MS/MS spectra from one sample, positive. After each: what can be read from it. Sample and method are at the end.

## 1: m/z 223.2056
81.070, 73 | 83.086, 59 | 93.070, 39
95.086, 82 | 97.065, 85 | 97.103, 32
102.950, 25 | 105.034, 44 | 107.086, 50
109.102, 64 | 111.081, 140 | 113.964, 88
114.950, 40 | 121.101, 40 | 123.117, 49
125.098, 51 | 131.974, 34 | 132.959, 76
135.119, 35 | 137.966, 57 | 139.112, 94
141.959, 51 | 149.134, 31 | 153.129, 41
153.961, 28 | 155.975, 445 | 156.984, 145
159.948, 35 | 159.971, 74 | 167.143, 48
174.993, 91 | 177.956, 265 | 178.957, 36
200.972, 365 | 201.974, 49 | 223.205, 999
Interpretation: C15H27O+; most likely C15H26O as [M+H]+. No structure assigned. RT 5.6 min.

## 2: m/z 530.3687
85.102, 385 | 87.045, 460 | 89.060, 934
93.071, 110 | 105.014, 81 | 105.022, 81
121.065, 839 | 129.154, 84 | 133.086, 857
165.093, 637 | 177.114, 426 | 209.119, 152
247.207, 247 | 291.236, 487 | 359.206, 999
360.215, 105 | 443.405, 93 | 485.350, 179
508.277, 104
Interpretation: Precursor loses CH3NO to 485.350. Small ions: 133.086 C6H13O3+, 121.065 C8H9O+, 89.060 C4H9O2+. Commonly read as 133.086 (polyethylene glycol unit), 89.060 (polyethylene glycol unit), though other structures fit. Formula candidates: C28H52NO8+ (47% of fragment height). RT 5.6 min.

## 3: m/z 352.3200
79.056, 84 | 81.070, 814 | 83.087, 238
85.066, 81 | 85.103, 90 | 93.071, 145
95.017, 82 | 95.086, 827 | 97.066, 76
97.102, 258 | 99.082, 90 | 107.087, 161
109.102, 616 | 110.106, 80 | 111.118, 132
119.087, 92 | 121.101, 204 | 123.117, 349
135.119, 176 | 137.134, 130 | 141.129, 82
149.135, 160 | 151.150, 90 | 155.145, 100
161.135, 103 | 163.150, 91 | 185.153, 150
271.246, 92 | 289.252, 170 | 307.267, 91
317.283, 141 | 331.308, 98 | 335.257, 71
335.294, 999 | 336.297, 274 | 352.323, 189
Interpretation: The ion is C22H42NO2+. RT 5.6 min.
Fragment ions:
- m/z 81.070 C6H9+
- m/z 95.086 C7H11+
- m/z 97.066 C6H9O+
- m/z 97.102 C7H13+
- m/z 109.102 C8H13+
- m/z 121.101 C9H13+
- m/z 123.117 C9H15+
- m/z 185.153 C11H21O2+
- m/z 352.323 C22H42NO2+ (precursor)

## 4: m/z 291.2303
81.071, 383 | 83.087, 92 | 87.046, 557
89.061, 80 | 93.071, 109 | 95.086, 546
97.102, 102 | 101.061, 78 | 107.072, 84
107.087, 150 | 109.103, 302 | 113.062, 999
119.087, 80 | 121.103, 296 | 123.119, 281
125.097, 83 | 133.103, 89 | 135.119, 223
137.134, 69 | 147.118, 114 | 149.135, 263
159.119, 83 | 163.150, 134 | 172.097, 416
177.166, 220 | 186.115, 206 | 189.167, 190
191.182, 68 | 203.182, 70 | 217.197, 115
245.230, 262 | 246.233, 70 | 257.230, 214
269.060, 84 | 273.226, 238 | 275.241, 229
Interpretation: Small ions: 95.086 C7H11+. RT 5.6 min.

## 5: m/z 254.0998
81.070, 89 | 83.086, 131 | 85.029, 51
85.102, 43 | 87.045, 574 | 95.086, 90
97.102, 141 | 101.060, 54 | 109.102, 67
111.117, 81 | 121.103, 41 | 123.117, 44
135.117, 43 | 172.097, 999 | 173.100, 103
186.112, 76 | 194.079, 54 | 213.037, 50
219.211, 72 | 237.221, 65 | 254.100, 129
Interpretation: [M+Na]+ of C10H17NO5; best candidate, uncertain: 2-[acetyl(2-acetyloxyethyl)amino]ethyl acetate, CC(=O)OCCN(CCOC(C)=O)C(C)=O. RT 5.6 min.
Candidates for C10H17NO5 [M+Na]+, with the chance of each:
- 2-[acetyl(2-acetyloxyethyl)amino]ethyl acetate, CC(=O)OCCN(CCOC(C)=O)C(C)=O 59%
- something else 41%
Fragment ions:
- m/z 81.070 C6H9+
- m/z 83.086 C6H11+
- m/z 85.029 C4H5O2+
- m/z 85.102 C6H13+
- m/z 87.045 C4H7O2+
- m/z 95.086 C7H11+
- m/z 97.102 C7H13+
- m/z 101.060 C5H9O2+
- m/z 109.102 C8H13+
- m/z 111.117 C8H15+
- m/z 123.117 C9H15+
- m/z 172.097 C8H14NO3+ (C2H3NaO2 lost)
- m/z 186.112 C9H16NO3+ (CHNaO2 lost)
- m/z 194.079 C8H13NNaO3+ (C2H4O2 lost)
- m/z 254.100 C10H17NNaO5+ (precursor)

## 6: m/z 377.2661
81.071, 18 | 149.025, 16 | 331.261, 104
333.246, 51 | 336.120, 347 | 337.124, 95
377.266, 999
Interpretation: The ion is C21H38NaO4+. Another ion of the same compound would help confirm this. RT 5.6 min.

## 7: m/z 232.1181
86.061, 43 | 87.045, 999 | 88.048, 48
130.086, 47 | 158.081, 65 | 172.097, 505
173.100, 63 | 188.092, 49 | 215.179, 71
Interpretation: [M+H]+ of C10H17NO5; best candidate, uncertain: 2-[acetyl(2-acetyloxyethyl)amino]ethyl acetate, CC(=O)OCCN(CCOC(C)=O)C(C)=O. RT 5.6 min.
Candidates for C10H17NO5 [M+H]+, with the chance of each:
- 2-[acetyl(2-acetyloxyethyl)amino]ethyl acetate, CC(=O)OCCN(CCOC(C)=O)C(C)=O 52%
- something else 48%
Fragment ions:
- m/z 86.061 C4H8NO+
- m/z 87.045 C4H7O2+
- m/z 130.086 C6H12NO2+
- m/z 158.081 C7H12NO3+ (C3H6O2 lost)
- m/z 172.097 C8H14NO3+ (C2H4O2 lost)
- m/z 188.092 C8H14NO4+ (C2H4O lost)

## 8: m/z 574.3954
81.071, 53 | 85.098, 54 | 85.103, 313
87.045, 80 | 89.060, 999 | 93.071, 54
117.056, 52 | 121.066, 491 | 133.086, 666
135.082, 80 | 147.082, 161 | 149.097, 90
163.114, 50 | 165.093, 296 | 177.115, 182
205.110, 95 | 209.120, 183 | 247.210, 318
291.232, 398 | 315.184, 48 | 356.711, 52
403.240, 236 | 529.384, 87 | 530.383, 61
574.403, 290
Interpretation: Tentatively CCCCCCCCCc1ccc(OCCOCCOCCOCCOCCOCCOCCC(=O)O)cc1 or a related isomer (C30H52O9, [M+NH4]+). RT 5.6 min.
Candidates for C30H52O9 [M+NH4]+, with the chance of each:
- CCCCCCCCCc1ccc(OCCOCCOCCOCCOCCOCCOCCC(=O)O)cc1 29%
- CCCCCCCCCc1ccc(OCCOCCOCCOCCOCCOCCOCCOC=O)cc1 (in silico) 4%
- something else 67%
Fragment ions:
- m/z 87.045 C4H7O2+
- m/z 89.060 C4H9O2+
- m/z 93.071 C7H9+
- m/z 117.056 C5H9O3+
- m/z 133.086 C6H13O3+
- m/z 147.082 C10H11O+
- m/z 149.097 C10H13O+
- m/z 177.115 C11H15NO+•
- m/z 209.120 C15H15N+•
- m/z 291.232 C19H31O2+
- m/z 574.403 C30H56NO9+ (precursor)

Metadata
Instrument: Q-Exactive
Run details: run type: pooled QC; method: Q-Exactive LC-MS/MS
Data set: 3D-Maize I
Keywords: Maize, Metabolomics, LC-MS/MS
MassIVE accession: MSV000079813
